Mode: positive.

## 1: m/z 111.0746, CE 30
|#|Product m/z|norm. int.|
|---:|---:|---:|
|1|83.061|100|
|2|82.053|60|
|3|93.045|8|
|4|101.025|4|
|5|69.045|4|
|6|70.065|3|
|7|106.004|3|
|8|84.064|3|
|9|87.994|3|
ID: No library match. No formula scored well.

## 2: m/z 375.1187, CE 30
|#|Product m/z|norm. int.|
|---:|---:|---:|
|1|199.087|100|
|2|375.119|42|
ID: Tentatively Cc1nccc2c1[nH]c1cc(OC3OC(C(=O)O)C(O)C(O)C3O)ccc12 or a related isomer (C18H18N2O7, [M+H]+). This scan alone may not settle the call.
Peak formulas, by exact mass: m/z 199.087 C12H11N2O+; m/z 375.119 C18H19N2O7+ precursor
Ranked candidates for C18H18N2O7 [M+H]+: Cc1nccc2c1[nH]c1cc(OC3OC(C(=O)O)C(O)C(O)C3O)ccc12: 0.34; something else: 0.66

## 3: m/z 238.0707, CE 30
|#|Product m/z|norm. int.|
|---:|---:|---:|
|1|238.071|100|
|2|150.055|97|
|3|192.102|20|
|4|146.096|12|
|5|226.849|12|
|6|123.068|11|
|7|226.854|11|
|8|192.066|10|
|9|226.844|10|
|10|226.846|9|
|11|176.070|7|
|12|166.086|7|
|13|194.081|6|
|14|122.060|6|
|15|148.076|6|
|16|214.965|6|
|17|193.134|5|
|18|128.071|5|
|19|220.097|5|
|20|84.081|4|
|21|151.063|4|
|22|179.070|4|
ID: Ion C11H12NO5+, likely [M+H]+ of C11H11NO5; structure open.
Peak formulas, by exact mass: m/z 122.060 C7H8NO+; m/z 123.068 C7H9NO+•; m/z 148.076 C9H10NO+ loss of C2H2O4; m/z 150.055 C8H8NO2+ loss of C3H4O3; m/z 166.086 C9H12NO2+ loss of C2O3; m/z 176.070 C10H10NO2+ loss of CH2O3; m/z 179.070 C10H11O3+ loss of CHNO2; m/z 192.066 C10H10NO3+ loss of CH2O2; m/z 194.081 C10H12NO3+ loss of CO2; m/z 238.071 C11H12NO5+ precursor

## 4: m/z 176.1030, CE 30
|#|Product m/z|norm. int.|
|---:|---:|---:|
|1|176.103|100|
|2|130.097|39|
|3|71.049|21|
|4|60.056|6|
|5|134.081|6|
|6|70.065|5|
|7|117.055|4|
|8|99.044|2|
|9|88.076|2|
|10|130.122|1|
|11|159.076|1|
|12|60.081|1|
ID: [M+H]+ of C6H13N3O3; best candidate, uncertain: 5-Guanidino-2-hydroxypentanoic acid, N=C(N)NCCCC(O)C(=O)O.
Peak formulas, by exact mass: m/z 70.065 C4H8N+; m/z 71.049 C4H7O+; m/z 88.076 C4H10NO+ loss of C2H4N2O2; m/z 99.044 C5H7O2+ loss of CH7N3O; m/z 117.055 C5H9O3+ loss of CH5N3; m/z 130.097 C5H12N3O+ loss of CH2O2; m/z 134.081 C5H12NO3+ loss of CH2N2; m/z 176.103 C6H14N3O3+ precursor
Ranked candidates for C6H13N3O3 [M+H]+: 5-Guanidino-2-hydroxypentanoic acid, N=C(N)NCCCC(O)C(=O)O: 0.61; something else: 0.39

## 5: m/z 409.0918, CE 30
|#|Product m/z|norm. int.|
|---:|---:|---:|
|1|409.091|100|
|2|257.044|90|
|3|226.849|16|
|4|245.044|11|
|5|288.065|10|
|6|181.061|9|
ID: Best ion formula, uncertain: C22H17O8+.
Peak formulas, by exact mass: m/z 245.044 C13H9O5+; m/z 257.044 C14H9O5+; m/z 409.091 C22H17O8+ precursor

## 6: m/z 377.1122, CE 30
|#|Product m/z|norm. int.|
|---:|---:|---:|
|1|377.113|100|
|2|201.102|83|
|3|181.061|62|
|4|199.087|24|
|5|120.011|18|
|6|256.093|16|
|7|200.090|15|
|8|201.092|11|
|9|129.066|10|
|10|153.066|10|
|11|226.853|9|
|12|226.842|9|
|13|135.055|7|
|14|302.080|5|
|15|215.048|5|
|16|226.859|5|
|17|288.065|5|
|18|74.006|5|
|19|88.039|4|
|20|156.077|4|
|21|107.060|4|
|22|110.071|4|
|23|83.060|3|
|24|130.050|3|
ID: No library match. Ranked ion formulas (unconfirmed): C13H21N4O7S+ (score 0.28, explains 83%). By mass alone: 156.077 C6H10N3O2+, 153.066 C7H9N2O2+, 129.066 C5H9N2O2+, 88.039 C3H6NO2+.

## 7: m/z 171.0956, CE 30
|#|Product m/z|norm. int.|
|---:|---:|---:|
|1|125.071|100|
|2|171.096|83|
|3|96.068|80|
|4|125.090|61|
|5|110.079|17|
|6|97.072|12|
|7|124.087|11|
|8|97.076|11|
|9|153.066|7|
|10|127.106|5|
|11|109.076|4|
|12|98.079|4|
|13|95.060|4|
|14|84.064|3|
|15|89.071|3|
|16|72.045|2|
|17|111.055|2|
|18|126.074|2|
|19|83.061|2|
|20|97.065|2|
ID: [M+H]+ of C7H11N3O2, probably 1-Methyl-L-histidine, Cn1cnc(CC(N)C(=O)O)c1. Likely class: Carboxylic acids and derivatives. The selected precursor is its M+1 isotope peak.

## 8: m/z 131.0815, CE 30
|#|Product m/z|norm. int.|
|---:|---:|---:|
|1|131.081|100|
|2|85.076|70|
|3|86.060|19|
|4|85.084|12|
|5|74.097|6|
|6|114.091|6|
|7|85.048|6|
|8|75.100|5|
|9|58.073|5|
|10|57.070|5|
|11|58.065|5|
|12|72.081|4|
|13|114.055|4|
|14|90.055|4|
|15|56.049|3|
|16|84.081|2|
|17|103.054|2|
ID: Ion C5H11N2O2+, likely [M+H]+ of C5H10N2O2; structure open. Likely class: Carboxylic acids and derivatives.
Peak formulas, by exact mass: m/z 57.070 C4H9+ loss of CH2N2O2; m/z 58.065 C3H8N+ loss of C2H3NO2; m/z 72.081 C4H10N+ loss of CHNO2; m/z 85.076 C4H9N2+ loss of CH2O2; m/z 86.060 C4H8NO+ loss of CH3NO; m/z 90.055 C3H8NO2+ loss of C2H3N; m/z 114.055 C5H8NO2+ loss of NH3; m/z 131.081 C5H11N2O2+ precursor
Ranked candidates for C5H10N2O2 [M+H]+: 2-(1-aminoethylideneamino)propanoic acid, CC(N)=NC(C)C(=O)O: 0.51; something else: 0.49

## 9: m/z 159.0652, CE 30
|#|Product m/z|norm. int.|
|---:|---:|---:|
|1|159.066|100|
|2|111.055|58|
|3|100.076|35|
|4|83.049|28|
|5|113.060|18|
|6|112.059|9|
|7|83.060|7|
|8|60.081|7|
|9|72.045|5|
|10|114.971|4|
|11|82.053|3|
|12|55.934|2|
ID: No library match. No formula scored well. Neutral losses: CH2O2 to 113.060. By mass alone: 113.060 C6H9O2+, 111.055 C5H7N2O+, 83.060 C4H7N2+, 83.049 C5H7O+.

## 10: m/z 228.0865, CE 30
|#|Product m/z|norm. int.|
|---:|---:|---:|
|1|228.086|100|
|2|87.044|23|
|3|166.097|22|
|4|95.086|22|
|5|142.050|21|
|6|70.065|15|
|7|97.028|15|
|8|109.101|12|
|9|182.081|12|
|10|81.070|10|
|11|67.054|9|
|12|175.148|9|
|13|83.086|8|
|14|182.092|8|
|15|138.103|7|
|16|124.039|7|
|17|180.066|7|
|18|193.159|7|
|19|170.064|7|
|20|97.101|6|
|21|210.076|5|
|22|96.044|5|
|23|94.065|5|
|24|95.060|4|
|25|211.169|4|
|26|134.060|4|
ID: Ion C10H14NO5+, likely [M+H]+ of C10H13NO5; structure open.
Peak formulas, by exact mass: m/z 67.054 C5H7+; m/z 70.065 C4H8N+; m/z 81.070 C6H9+; m/z 83.086 C6H11+; m/z 87.044 C4H7O2+; m/z 94.065 C6H8N+; m/z 95.086 C7H11+; m/z 96.044 C5H6NO+; m/z 97.028 C5H5O2+; m/z 97.101 C7H13+; m/z 109.101 C8H13+; m/z 124.039 C6H6NO2+; m/z 134.060 C8H8NO+ loss of C2H6O4; m/z 142.050 C6H8NO3+ loss of C4H6O2; m/z 180.066 C9H10NO3+ loss of CH4O2; m/z 182.081 C9H12NO3+ loss of CH2O2; m/z 210.076 C10H12NO4+ loss of H2O; m/z 228.086 C10H14NO5+ precursor

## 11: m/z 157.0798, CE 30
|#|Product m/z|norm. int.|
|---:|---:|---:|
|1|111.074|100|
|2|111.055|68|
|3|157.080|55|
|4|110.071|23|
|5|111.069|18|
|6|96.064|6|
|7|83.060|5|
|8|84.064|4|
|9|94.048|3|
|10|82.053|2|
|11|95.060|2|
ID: Composition C6H10N3O2+; not identified further. The selected precursor is its M+1 isotope peak.

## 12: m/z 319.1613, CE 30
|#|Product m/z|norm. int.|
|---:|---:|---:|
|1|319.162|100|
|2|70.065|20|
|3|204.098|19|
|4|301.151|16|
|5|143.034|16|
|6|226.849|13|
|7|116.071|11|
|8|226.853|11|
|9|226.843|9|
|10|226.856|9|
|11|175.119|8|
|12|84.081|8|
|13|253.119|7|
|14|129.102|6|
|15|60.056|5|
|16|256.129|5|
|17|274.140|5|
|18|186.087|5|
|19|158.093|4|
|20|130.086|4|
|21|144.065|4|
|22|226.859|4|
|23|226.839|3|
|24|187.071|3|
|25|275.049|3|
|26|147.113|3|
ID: Best ion formula, uncertain: C12H23N4O6+.
Peak formulas, by exact mass: m/z 70.065 C4H8N+; m/z 84.081 C5H10N+; m/z 116.071 C5H10NO2+; m/z 129.102 C6H13N2O+; m/z 130.086 C6H12NO2+; m/z 143.034 C6H7O4+; m/z 144.065 C6H10NO3+; m/z 147.113 C6H15N2O2+; m/z 158.093 C6H12N3O2+; m/z 175.119 C6H15N4O2+; m/z 186.087 C7H12N3O3+; m/z 187.071 C7H11N2O4+; m/z 204.098 C7H14N3O4+; m/z 256.129 C11H18N3O4+ loss of CH5NO2; m/z 274.140 C11H20N3O5+ loss of CH3NO; m/z 301.151 C12H21N4O5+ loss of H2O; m/z 319.162 C12H23N4O6+ precursor

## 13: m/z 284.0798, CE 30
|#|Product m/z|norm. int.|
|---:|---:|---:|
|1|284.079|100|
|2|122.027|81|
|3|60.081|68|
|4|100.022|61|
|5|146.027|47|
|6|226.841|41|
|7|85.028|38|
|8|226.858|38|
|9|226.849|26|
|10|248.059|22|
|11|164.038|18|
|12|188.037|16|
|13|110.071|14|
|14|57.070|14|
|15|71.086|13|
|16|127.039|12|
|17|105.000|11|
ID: Best ion formula, uncertain: C9H18NO7S+.
Peak formulas, by exact mass: m/z 57.070 C4H9+; m/z 60.081 C3H10N+; m/z 71.086 C5H11+; m/z 85.028 C4H5O2+; m/z 100.022 C4H6NS+; m/z 105.000 C3H5O2S+; m/z 122.027 C3H8NO2S+; m/z 127.039 C6H7O3+; m/z 146.027 C5H8NO2S+; m/z 164.038 C5H10NO3S+; m/z 188.037 C7H10NO3S+ loss of C2H8O4; m/z 248.059 C9H14NO5S+ loss of 2 H2O; m/z 284.079 C9H18NO7S+ precursor

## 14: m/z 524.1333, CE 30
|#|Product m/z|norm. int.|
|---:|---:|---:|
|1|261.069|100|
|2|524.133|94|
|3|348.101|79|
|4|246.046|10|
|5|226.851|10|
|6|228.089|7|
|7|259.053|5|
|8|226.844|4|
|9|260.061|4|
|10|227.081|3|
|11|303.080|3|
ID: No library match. Ranked ion formulas (unconfirmed): C22H26N3O10S+ (score 0.55, explains 89%). If right, neutral C22H25N3O10S, [M+H]+. Under C22H26N3O10S+: main product ions: 348.101 C16H18N3O4S+, 246.046 C5H12NO10+. Neutral losses: C6H8O6 to 348.101.

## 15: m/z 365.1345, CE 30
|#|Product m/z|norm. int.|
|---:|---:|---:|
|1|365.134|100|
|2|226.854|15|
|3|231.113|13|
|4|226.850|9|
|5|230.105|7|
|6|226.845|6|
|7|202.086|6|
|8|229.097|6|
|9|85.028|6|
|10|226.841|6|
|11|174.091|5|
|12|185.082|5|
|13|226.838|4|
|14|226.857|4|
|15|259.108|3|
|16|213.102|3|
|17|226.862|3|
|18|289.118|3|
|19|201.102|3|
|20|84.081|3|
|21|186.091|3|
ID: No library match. No formula scored well. By mass alone: 85.028 C4H5O2+, 84.081 C5H10N+.

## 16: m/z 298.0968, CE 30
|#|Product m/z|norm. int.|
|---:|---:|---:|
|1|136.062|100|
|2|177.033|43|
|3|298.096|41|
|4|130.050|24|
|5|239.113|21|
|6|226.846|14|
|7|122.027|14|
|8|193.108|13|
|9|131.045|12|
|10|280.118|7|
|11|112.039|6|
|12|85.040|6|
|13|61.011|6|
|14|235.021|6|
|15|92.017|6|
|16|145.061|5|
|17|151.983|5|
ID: Ion C11H16N5O3S+, likely [M+H]+ of C11H15N5O3S; structure open.
Peak formulas, by exact mass: m/z 61.011 C2H5S+; m/z 85.040 C3H5N2O+; m/z 92.017 C2H6NOS+; m/z 112.039 C5H6NO2+; m/z 122.027 C3H8NO2S+; m/z 130.050 C5H8NO3+; m/z 131.045 C4H7N2O3+; m/z 136.062 C5H6N5+; m/z 145.061 C5H9N2O3+; m/z 177.033 C5H9N2O3S+; m/z 193.108 C9H13N4O+; m/z 239.113 C10H15N4O3+ loss of CHNS; m/z 298.096 C11H16N5O3S+ precursor
Ranked candidates for C11H15N5O3S [M+H]+: 5'-methylthioadenosine, CSCC1OC(n2cnc3c(N)ncnc32)C(O)C1O: 0.11; something else: 0.89
